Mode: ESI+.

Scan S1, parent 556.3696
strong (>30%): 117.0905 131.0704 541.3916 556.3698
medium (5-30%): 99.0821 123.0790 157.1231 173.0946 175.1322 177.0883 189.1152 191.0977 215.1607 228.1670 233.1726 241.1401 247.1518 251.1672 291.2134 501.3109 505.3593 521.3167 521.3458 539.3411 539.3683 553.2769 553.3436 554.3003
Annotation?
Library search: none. No confident formula. Neutral losses: NH3 to 539.3411. By mass alone: 157.1231 C9H17O2+. It comes off at 5.0 min.

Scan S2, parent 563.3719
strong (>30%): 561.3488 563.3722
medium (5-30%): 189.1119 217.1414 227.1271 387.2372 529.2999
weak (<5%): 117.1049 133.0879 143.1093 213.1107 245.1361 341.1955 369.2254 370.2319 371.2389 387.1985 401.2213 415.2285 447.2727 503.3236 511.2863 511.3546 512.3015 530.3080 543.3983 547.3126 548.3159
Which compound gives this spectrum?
Ion formula probably C27H56NaO10+. Another ion of the same compound would help confirm this. It comes off at 5.0 min.

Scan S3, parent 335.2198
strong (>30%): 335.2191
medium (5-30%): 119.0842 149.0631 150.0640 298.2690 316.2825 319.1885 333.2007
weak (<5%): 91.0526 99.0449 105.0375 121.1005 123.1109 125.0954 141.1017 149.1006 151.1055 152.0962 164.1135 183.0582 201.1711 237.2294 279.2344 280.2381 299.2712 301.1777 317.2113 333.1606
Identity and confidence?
The ion is C20H31O4+. This scan alone may not settle the call. It comes off at 5.0 min.

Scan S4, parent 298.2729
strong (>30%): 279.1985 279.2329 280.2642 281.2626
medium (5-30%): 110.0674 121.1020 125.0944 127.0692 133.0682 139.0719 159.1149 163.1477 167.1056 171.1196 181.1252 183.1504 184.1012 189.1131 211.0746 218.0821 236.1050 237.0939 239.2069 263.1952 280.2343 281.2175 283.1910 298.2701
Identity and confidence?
Ion formula probably C18H36NO2+. Some main peaks are unassigned, so the spectrum may be mixed. It comes off at 5.1 min.

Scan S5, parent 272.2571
strong (>30%): 254.2473 [C16H32NO+ loss of H2O]
medium (5-30%): 224.2366 [C15H30N+ loss of CH4O2] 227.1269 236.2402 255.1571 255.2525 272.2588 [C16H34NO2+ (precursor)]
weak (<5%): 237.1830
What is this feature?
C16H34NO2+; most likely C16H33NO2 as [M+H]+. No structure assigned. This scan alone may not settle the call. (p = 0.75). It comes off at 5.1 min.

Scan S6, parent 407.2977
strong (>30%): 99.0805 [C6H11O+] 157.1228 [C9H17O2+] 407.2991 [C21H43O7+ (precursor)]
medium (5-30%): 101.0968 [C6H13O+] 115.0746 [C6H11O2+] 117.0913 [C6H13O2+] 118.0956 123.1177 [C9H15+] 127.1104 158.1250 175.1320 [C9H19O3+] 215.1619 233.1754 [C12H25O4+] 263.1239 291.2148 [C15H31O5+] 389.2404 405.2216
weak (<5%): 181.0838 391.2451 405.1839
Best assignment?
C21H43O7+; most likely C21H42O7 as [M+H]+. No structure assigned. Class: Organooxygen compounds. (p = 0.86). It comes off at 5.1 min.
Candidates for C21H42O7 [M+H]+, with the chance of each: C=CCOCC(C)OCC(C)OCC(C)OCC(C)OCC(C)OCC(C)O (0.45); none of these (0.55)

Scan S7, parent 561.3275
strong (>30%): 189.1116 [C9H17O4+] 213.1106 [C11H17O4+] 227.1273 [C12H19O4+] 245.1375 [C12H21O5+] 355.2106 [C19H31O6+] 373.2226 [C19H33O7+] 387.2368 [C20H35O7+] 401.2159 [C20H33O8+] 525.3060 [C28H45O9+ loss of 2 H2O] 543.3173 [C28H47O10+ loss of H2O]
medium (5-30%): 97.1010 [C7H13+] 107.0835 125.0955 [C8H13O+] 157.0828 171.1013 [C9H15O3+] 175.0958 [C8H15O4+] 228.1296 231.1217 [C11H19O5+] 356.2130 369.2262 [C20H33O6+] 374.2246 383.2011 402.2212 415.2336 [C21H35O8+] 526.3106 544.3208 545.3268 559.3188
Which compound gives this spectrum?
Ion formula probably C28H49O11+. It comes off at 5.2 min.

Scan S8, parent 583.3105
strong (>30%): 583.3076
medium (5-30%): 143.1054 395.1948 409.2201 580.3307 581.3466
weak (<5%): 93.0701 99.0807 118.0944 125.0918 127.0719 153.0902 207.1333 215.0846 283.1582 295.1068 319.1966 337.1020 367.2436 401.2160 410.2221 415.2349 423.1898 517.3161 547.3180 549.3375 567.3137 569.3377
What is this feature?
Ion formula probably C28H48NaO11+. Another ion of the same compound would help confirm this. It comes off at 5.2 min.

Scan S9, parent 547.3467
strong (>30%): 359.2426 [C19H35O6+] 369.2272 [C20H33O6+] 387.2379 [C20H35O7+] 529.3384 [C28H49O9+ loss of H2O] 547.3546
medium (5-30%): 97.1005 [C7H13+] 107.0861 [C8H11+] 125.0961 [C8H13O+] 143.1069 [C8H15O2+] 171.1003 [C9H15O3+] 189.1117 [C9H17O4+] 217.1439 [C11H21O4+] 227.1265 [C12H19O4+] 229.1413 245.1369 [C12H21O5+] 267.1959 [C16H27O3+] 277.1774 [C17H25O3+] 285.2077 [C16H29O4+] 295.1893 [C17H27O4+] 337.1080 360.2459 370.2298 371.2427 [C20H35O6+] 388.2410 511.3289 [C28H47O8+ loss of 2 H2O] 512.3316 530.3416 545.3472
What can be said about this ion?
Ion formula probably C28H51O10+. It comes off at 5.3 min.

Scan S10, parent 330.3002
strong (>30%): 149.0594 294.2782 [C19H36NO+ loss of 2 H2O]
medium (5-30%): 105.0311 264.2685 [C18H34N+ loss of CH6O3] 277.2155 279.2316 292.2599 293.2078 295.2269 295.2801 312.2891 [C19H38NO2+ loss of H2O] 313.2933 330.3008 [C19H40NO3+ (precursor)]
weak (<5%): 209.1146 265.2735 277.2679 278.2544 313.2399
Best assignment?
C19H40NO3+; most likely C19H39NO3 as [M+H]+. No structure assigned. (p = 0.82). It comes off at 5.4 min.

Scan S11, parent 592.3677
strong (>30%): 189.1113 [C9H17O4+] 227.1277 [C12H19O4+] 245.1377 [C12H21O5+] 369.2281 [C20H33O6+] 387.2375 [C20H35O7+] 415.2325 [C21H35O8+] 539.3212 [C29H47O9+ loss of 2 H2O + NH3] 557.3322 [C29H49O10+ loss of H2O + NH3] 575.3430 [C29H51O11+ loss of NH3]
medium (5-30%): 125.0947 171.1026 [C9H15O3+] 228.1308 370.2314 388.2416 397.2216 399.2411 401.2205 416.2365 540.3252 558.3358 576.3475 589.3316
weak (<5%): 190.1126 559.3383 577.3486 592.3713 [C29H54NO11+ (precursor)]
Best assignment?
Ion formula probably C29H54NO11+. It comes off at 5.4 min.

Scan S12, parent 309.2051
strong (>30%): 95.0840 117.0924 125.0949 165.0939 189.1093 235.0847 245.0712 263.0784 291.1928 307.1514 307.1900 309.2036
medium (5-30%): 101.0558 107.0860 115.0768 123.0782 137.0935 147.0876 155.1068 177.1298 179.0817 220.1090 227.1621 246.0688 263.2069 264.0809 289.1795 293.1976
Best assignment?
Ion formula probably C18H29O4+. Some main peaks are unassigned, so the spectrum may be mixed. It comes off at 5.4 min.

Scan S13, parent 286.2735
strong (>30%): 268.2637 [C17H34NO+ loss of H2O]
medium (5-30%): 238.2531 [C16H32N+ loss of CH4O2] 250.2525 [C17H32N+ loss of 2 H2O] 269.2653 286.2736 [C17H36NO2+ (precursor)]
Identity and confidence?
C17H36NO2+; most likely C17H35NO2 as [M+H]+. No structure assigned. This scan alone may not settle the call. (p = 0.74). It comes off at 5.4 min.

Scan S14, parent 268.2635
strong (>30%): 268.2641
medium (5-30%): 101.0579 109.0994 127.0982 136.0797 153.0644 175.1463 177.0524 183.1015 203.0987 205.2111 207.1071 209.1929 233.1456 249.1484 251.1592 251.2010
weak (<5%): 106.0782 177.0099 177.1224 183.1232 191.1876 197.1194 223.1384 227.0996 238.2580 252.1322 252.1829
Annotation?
Ion formula probably C17H34NO+. This scan alone may not settle the call. It comes off at 5.5 min.

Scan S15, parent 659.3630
strong (>30%): 117.0910 [C6H13O2+] 175.1320 [C9H19O3+] 227.1281 [C12H19O4+] 233.1734 [C12H25O4+] 657.4833
medium (5-30%): 118.0947 176.1367 189.1111 [C9H17O4+] 228.1254 234.1749 245.1390 [C12H21O5+] 251.1318 261.0420 291.2198 349.2590 [C18H37O6+] 367.2699 [C18H39O7+] 397.2197 [C21H33O7+] 407.2984 [C21H43O7+] 415.2288 471.2592 [C24H39O9+] 623.3417 [C33H51O11+ loss of 2 H2O] 641.3548 [C33H53O12+ loss of H2O] 657.2546 657.3703
weak (<5%): 135.1015 [C6H15O3+] 453.2482 [C24H37O8+] 483.3452 [C31H47O4+] 657.3232
Best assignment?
Ion formula probably C33H55O13+. This scan alone may not settle the call. (p = 0.70). It comes off at 5.5 min.

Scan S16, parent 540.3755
strong (>30%): 157.1227 [C9H17O2+] 540.3735 [C26H54NO10+ (precursor)]
medium (5-30%): 99.0810 [C6H11O+] 105.0706 [C8H9+] 109.1021 [C8H13+] 113.0627 115.0786 143.1035 158.1252 175.1336 [C9H19O3+] 209.1505 215.1640 [C12H23O3+] 229.1468 [C15H19NO+•] 273.1969 337.1051 384.1959 489.3578 505.3593 521.3460 523.3456 [C26H51O10+ loss of NH3] 524.3564 525.3846 538.2918
weak (<5%): 117.0901 [C6H13O2+] 139.1116 [C9H15O+] 216.1660 481.3018 [C23H45O10+ loss of C3H9N] 508.3258
Which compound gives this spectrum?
C26H54NO10+; most likely C26H50O10 as [M+NH4]+. No structure assigned. This scan alone may not settle the call. (p = 0.88). It comes off at 5.7 min.

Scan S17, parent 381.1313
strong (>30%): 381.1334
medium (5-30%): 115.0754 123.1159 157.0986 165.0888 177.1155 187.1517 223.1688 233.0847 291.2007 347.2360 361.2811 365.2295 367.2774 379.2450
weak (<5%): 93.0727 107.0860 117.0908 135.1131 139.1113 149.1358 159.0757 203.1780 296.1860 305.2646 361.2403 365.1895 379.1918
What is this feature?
Ion formula probably C20H22NaO6+. This scan alone may not settle the call. It comes off at 5.7 min.

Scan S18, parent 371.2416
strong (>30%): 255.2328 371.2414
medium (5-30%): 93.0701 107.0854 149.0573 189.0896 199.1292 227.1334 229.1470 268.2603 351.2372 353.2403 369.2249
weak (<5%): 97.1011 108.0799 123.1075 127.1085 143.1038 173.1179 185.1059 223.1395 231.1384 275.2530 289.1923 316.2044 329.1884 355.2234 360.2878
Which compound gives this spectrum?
The ion is C20H35O6+. Another ion of the same compound would help confirm this. It comes off at 5.7 min.

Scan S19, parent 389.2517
strong (>30%): 125.0957 [C8H13O+] 189.1105 [C9H17O4+] 201.1485 [C11H21O3+] 227.1280 [C12H19O4+] 245.1383 [C12H21O5+] 371.2427 [C20H35O6+ loss of H2O] 387.2414 389.2514 [C20H37O7+ (precursor)]
medium (5-30%): 91.0534 [C7H7+] 97.1007 [C7H13+] 109.0985 110.1025 133.0704 163.1472 [C12H19+] 173.1078 197.1373 202.1511 218.1187 219.1198 229.1514 263.0679 311.2025 338.2456 355.2712 357.4420 371.2990 372.2462 373.2293
Annotation?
Ion formula probably C20H37O7+. It comes off at 5.7 min.

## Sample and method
Study organism: Homo sapiens
Instrument: maXis
Study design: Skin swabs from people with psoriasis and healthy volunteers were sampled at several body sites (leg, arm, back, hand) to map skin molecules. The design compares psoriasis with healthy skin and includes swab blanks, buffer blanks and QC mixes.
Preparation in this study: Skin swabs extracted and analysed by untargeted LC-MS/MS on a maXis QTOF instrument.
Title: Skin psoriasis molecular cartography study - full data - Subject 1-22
Keywords: Skin, Psoriasis
